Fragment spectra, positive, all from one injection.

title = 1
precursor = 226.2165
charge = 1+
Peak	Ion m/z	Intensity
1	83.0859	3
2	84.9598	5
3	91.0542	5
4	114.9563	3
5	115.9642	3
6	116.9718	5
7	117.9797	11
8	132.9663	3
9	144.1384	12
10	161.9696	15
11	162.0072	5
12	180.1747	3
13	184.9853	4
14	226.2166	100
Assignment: Ion C14H28NO+, likely [M+H]+ of C14H27NO; structure open. It comes off at 605 s.

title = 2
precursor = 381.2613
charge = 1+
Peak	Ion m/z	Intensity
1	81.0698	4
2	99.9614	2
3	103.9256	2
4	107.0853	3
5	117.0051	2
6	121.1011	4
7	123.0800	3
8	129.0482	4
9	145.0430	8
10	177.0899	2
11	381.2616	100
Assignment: Ion formula probably C20H38NaO5+. Another ion of the same compound would help confirm this. It comes off at 616 s.

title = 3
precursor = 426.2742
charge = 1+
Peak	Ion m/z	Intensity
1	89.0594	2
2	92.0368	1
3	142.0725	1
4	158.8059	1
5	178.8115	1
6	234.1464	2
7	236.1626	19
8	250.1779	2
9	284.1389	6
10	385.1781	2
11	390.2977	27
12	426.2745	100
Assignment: Precursor loses HCl to 390.2977. Small ions: 89.0594 C4H9O2+. No formula scored well. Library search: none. It comes off at 647 s.

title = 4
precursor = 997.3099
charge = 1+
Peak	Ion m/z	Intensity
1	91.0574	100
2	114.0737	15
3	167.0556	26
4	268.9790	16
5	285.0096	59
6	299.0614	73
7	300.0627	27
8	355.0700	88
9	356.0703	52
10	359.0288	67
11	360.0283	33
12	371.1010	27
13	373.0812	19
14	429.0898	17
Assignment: Reads as siloxane background ion. It comes off at 714 s.

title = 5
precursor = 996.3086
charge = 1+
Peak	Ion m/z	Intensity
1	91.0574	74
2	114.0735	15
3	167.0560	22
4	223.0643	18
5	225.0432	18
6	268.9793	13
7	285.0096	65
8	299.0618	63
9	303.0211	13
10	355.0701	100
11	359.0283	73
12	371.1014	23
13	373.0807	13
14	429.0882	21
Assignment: Reads as siloxane background ion. It comes off at 720 s.

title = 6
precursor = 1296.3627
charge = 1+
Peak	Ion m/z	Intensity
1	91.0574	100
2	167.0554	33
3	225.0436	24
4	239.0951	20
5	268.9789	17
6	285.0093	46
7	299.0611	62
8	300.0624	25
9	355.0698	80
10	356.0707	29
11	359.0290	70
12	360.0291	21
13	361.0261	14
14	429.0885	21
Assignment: Reads as siloxane background ion. It comes off at 727 s.

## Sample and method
Source given for the study: environmental samples
MS platform: Q Exactive
Preparation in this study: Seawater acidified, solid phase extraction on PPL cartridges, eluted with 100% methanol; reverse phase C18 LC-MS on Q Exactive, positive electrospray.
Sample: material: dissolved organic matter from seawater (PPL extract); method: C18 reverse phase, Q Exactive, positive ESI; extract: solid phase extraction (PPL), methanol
Title: Lab ETNP 2017 and 2018
Tags: DOM, marine metabolomes
